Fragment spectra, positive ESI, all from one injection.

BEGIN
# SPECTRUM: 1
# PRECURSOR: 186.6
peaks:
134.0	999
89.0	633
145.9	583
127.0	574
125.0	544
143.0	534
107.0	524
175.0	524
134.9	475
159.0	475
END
Likely inorganic or metal-containing ion. Retention 4.3 min.

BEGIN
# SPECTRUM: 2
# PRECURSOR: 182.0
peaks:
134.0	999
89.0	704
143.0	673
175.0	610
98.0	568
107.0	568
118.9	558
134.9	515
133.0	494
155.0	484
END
Likely inorganic or metal-containing ion. Retention 5.0 min.

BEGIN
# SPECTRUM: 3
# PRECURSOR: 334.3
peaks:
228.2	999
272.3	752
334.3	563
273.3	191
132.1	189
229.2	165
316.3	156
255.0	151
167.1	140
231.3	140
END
Ion formula probably C18H40NO4+. Retention 4.6 min.

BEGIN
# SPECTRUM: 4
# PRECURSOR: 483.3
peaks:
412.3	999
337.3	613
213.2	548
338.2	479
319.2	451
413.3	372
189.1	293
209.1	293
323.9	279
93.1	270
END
Tentatively glycocholic acid, CC(CCC(=O)NCC(=O)O)C1CCC2C3C(O)CC4CC(O)CCC4(C)C3CC(O)C12C or a related isomer (C26H43NO6, [M+NH4]+). Retention 4.7 min.
Chance of each structure for C26H43NO6 [M+NH4]+: glycocholic acid, CC(CCC(=O)NCC(=O)O)C1CCC2C3C(O)CC4CC(O)CCC4(C)C3CC(O)C12C (0.32); CC(CCC(=O)NCC(=O)O)C1CCC2C3CC(O)C4CC(O)CCC4(C)C3CC(O)C12C (0.03); something else (0.65)

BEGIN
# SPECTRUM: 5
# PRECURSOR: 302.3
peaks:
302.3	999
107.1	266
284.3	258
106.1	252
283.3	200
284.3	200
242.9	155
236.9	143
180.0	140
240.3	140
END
Ion formula probably C18H40NO2+. Retention 4.8 min.

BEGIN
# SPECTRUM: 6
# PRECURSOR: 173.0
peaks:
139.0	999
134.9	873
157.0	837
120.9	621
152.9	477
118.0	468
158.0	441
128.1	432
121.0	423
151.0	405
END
Likely inorganic or metal-containing ion. Retention 4.7 min.

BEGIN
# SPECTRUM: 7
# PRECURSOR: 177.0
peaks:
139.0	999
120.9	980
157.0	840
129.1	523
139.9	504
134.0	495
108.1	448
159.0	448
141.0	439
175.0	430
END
Likely inorganic or metal-containing ion. Retention 4.7 min.

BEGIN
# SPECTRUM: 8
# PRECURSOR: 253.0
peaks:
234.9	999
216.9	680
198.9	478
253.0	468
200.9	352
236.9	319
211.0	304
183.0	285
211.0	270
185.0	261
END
Likely inorganic or metal-containing ion. Retention 4.3 min.

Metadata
Source given for the study: Bryozoan and Tunicates
MS platform: maXis
Study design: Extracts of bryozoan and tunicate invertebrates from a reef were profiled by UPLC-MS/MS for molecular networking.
Preparation in this study: Invertebrate extracts analysed by UPLC-MS/MS on a maXis instrument.
Method: UPLC-MS/MS, maXis
Material: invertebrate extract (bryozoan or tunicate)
Data set: Moorea Reef Invertebrate Interactions UPLC MS/MS
Tags: SILAC, Yeast
